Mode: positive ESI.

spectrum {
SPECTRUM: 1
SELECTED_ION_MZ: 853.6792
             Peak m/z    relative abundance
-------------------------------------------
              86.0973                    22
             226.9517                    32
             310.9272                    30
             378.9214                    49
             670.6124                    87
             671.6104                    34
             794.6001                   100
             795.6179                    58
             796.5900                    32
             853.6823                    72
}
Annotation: Tentative composition C49H94N2O7P+. RT = 405 s

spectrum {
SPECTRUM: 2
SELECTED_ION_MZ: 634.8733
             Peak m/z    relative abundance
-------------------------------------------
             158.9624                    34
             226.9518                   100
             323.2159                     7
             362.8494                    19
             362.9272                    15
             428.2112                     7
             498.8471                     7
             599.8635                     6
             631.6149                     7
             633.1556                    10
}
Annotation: Reads as inorganic or metal-containing ion. A better scan would help confirm this. RT = 412 s

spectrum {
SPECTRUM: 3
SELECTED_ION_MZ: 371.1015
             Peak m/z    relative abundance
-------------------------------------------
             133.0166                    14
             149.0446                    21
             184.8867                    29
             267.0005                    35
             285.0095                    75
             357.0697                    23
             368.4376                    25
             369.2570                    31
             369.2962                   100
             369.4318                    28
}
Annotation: Reads as siloxane background ion. A better scan would help confirm this. RT = 410 s

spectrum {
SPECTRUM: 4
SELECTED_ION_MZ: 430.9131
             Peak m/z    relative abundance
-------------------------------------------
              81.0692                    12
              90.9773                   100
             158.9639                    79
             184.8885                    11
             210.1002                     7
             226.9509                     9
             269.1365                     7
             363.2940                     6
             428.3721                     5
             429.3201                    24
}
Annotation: Probably not a sample metabolite as such: salt cluster ion, C6H6O12Na7+. RT = 406 s

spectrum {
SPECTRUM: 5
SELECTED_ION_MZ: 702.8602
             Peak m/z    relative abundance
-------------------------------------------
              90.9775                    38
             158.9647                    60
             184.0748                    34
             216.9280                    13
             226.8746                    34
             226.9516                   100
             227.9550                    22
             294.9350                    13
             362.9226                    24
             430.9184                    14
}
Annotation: Probably not a sample metabolite as such: salt cluster ion, C7H14O21P2Na9+. A better scan would help confirm this. RT = 412 s

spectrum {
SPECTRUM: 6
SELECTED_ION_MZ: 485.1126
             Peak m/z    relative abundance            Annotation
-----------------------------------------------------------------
             106.9646                     3
             158.9634                     4        C2HFN2NaO2S+
             172.9836                     3
             184.8874                     4
             197.0782                     3
             225.0390                     3
             228.2381                     3
             332.9101                     3
             442.1914                     4
             485.1125                   100           precursor
}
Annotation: Tentative composition C23H21F3N2NaO3S+. Another ion of the same compound would help confirm this. RT = 409 s

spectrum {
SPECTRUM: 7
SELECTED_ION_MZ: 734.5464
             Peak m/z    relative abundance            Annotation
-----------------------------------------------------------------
             124.9971                     4
             158.9640                     3
             184.0741                   100          C5H15NO4P+
             185.0755                     2
             200.9524                     5
             226.9530                    13
             326.9187                     2
             360.8705                     2
             465.2938                     2
             730.9918                     2
}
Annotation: Tentative composition C43H77NO6P+. RT = 412 s

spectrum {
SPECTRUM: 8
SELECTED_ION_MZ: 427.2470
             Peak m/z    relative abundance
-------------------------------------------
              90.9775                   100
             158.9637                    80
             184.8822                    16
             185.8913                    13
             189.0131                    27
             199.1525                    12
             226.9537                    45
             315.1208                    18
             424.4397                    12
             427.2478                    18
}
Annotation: Tentative composition C24H36NaO5+. A better scan would help confirm this. Some main peaks are unassigned, so the spectrum may be mixed. RT = 413 s

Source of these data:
MS platform: maXis
Method: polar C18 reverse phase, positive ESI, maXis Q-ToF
Run type: blank
Study: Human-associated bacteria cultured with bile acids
